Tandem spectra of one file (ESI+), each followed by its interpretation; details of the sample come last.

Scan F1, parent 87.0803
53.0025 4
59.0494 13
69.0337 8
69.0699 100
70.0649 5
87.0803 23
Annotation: C5H11O+; most likely C5H10O as [M+H]+. No structure assigned. Class: Organooxygen compounds. This scan alone may not settle the call. Confidence 0.92. Eluted at 5.3 min.
Ranked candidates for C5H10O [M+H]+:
0.31 Cyclopentanol, OC1CCCC1
0.05 2-methyl-3-buten-2-ol, C=CC(C)(C)O
0.64 something else
Peaks:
87.0803: C5H11O+ precursor
69.0699: C5H9+ (loss of H2O)
59.0494: C3H7O+ (loss of C2H4)

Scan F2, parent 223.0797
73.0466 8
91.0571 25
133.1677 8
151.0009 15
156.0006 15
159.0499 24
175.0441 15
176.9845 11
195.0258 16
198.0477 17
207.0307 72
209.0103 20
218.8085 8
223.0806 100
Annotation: Reads as siloxane background ion. Confidence 0.95. Eluted at 5.3 min.

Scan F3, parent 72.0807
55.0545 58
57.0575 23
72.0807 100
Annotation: C4H10N+; most likely C4H9N as [M+H]+. No structure assigned. Confidence 0.92. Eluted at 5.3 min.
Ranked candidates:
0.19 Pyrrolidine, C1CCNC1 as [M+H]+
0.05 1-amino-2-methylpropan-2-ol, CC(C)(O)CN as [M+H-H2O]+
0.76 something else
Peaks:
72.0807: C4H10N+ precursor
55.0545: C4H7+ (loss of NH3)

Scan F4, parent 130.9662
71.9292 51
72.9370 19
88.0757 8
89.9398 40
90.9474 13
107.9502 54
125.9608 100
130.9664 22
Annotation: Reads as inorganic or metal-containing ion. Confidence 0.80. Eluted at 5.3 min.

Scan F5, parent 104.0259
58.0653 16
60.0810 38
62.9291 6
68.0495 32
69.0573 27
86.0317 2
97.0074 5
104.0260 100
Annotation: Neutral losses: HCl to 68.0495. Small ions: 68.0495 C4H6N+. No formula scored well. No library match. Eluted at 5.3 min.

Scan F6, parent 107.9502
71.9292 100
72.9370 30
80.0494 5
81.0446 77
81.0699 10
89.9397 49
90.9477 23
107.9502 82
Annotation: Reads as inorganic or metal-containing ion. Confidence 0.80. Eluted at 5.3 min.

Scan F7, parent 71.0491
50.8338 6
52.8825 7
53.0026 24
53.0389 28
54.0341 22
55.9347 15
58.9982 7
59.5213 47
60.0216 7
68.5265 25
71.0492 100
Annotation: Best ion formula, uncertain: C4H7O+. This scan alone may not settle the call. Eluted at 5.3 min.

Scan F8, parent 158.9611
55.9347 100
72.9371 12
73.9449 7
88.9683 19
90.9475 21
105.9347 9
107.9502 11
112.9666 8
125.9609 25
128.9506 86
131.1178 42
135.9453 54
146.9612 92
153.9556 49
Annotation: Reads as inorganic or metal-containing ion. Confidence 0.80. Eluted at 5.3 min.

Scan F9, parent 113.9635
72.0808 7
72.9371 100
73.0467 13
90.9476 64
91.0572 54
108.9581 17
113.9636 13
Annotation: Likely iron adduct ion: FeC2H4NO+. Confidence 0.97. Eluted at 5.3 min.

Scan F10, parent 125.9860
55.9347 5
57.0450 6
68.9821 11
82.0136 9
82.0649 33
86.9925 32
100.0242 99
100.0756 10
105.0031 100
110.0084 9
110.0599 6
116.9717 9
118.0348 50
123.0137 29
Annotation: Likely magnesium adduct ion: MgC3H4NOS+. Confidence 0.63. Eluted at 5.3 min.

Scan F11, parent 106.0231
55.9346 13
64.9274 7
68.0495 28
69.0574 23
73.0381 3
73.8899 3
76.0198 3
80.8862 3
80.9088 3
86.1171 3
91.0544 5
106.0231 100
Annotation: No formula scored well. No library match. Eluted at 5.3 min.

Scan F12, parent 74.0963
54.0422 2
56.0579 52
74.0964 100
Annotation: Ion formula C4H12N+; adduct and structure open. Eluted at 5.3 min.

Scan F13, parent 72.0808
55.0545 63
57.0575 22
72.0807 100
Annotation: C4H10N+; most likely C4H9N as [M+H]+. No structure assigned. Confidence 0.92. Eluted at 5.4 min.
Ranked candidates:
0.19 Pyrrolidine, C1CCNC1 as [M+H]+
0.05 1-amino-2-methylpropan-2-ol, CC(C)(O)CN as [M+H-H2O]+
0.76 something else
Peaks:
72.0807: C4H10N+ precursor
55.0545: C4H7+ (loss of NH3)

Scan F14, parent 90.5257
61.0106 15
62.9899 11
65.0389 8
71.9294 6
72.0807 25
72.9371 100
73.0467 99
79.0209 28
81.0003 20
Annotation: No formula scored well. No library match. Eluted at 5.4 min.

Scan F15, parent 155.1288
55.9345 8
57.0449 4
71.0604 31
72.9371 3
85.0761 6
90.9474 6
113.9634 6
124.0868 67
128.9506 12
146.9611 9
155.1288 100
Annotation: C7H15N4+; most likely C7H14N4 as [M+H]+. No structure assigned. Confidence 0.85. Eluted at 5.4 min.
Ranked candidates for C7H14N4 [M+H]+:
0.18 1-(3-cyanopropyl)-2,3-dimethylguanidine, CN=C(NC)NCCCC#N
0.82 something else
Peaks:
155.1288: C7H15N4+ precursor
124.0868: C6H10N3+ (loss of CH5N)
85.0761: C4H9N2+ (loss of C3H6N2)
71.0604: C3H7N2+ (loss of C4H8N2)
57.0449: C2H5N2+ (loss of C5H10N2)

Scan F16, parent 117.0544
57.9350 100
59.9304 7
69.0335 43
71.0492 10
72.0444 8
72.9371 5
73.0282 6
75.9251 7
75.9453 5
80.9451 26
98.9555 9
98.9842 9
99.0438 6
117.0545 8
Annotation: C5H9O3+; most likely C5H8O3 as [M+H]+. No structure assigned. Eluted at 5.4 min.

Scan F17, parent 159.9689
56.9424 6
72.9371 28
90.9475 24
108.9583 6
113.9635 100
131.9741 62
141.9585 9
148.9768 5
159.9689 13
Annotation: Reads as inorganic or metal-containing ion. Confidence 0.80. Eluted at 5.4 min.

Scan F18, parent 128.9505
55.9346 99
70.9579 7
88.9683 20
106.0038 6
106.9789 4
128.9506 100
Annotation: Reads as inorganic or metal-containing ion. Confidence 0.80. Eluted at 5.4 min.

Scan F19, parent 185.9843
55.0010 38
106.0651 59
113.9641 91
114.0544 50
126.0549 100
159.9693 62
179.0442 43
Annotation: Likely iron adduct ion: FeC5H8NO3+. This scan alone may not settle the call. Confidence 0.89. Eluted at 5.4 min.

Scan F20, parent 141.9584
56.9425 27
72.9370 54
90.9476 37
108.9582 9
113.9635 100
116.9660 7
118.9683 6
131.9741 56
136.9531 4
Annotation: Reads as inorganic or metal-containing ion. Confidence 0.80. Eluted at 5.4 min.

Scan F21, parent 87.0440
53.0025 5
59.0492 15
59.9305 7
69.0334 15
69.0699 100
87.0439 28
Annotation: Ion formula C4H7O2+; adduct and structure open. This scan alone may not settle the call. Eluted at 5.5 min.

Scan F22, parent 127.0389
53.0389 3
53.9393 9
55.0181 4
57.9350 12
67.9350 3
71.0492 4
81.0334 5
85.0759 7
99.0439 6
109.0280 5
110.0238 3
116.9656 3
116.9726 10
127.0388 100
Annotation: Ion formula C6H7O3+; adduct and structure open. Eluted at 5.5 min.

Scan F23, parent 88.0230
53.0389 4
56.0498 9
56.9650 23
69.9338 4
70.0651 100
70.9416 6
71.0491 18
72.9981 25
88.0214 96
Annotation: Small ions: 56.0498 C3H6N+. No formula scored well. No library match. Eluted at 5.5 min.

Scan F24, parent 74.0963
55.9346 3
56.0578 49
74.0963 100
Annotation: Ion formula C4H12N+; adduct and structure open. Eluted at 5.5 min.

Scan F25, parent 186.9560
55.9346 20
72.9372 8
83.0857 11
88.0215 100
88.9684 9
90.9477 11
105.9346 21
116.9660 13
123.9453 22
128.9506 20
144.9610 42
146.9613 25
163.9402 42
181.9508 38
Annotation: Reads as inorganic or metal-containing ion. Confidence 0.80. Eluted at 5.5 min.

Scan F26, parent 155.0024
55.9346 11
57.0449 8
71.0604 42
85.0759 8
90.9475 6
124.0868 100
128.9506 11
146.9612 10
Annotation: Reads as inorganic or metal-containing ion. Confidence 0.80. Eluted at 5.5 min.

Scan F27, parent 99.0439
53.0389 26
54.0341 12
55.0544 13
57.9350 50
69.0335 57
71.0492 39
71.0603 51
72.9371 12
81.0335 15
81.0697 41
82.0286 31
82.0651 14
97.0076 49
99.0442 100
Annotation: Ion formula C5H7O2+; adduct and structure open. Eluted at 5.5 min.

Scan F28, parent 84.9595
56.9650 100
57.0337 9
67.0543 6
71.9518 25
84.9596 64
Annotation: Neutral losses: CO to 56.9650. No formula scored well. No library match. Eluted at 5.5 min.

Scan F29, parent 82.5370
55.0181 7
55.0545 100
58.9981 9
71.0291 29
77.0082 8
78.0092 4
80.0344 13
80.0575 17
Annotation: No formula scored well. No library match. Eluted at 5.5 min.

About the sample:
Sample origin: Homo sapiens
Method: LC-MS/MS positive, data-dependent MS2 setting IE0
Material: serum
Project: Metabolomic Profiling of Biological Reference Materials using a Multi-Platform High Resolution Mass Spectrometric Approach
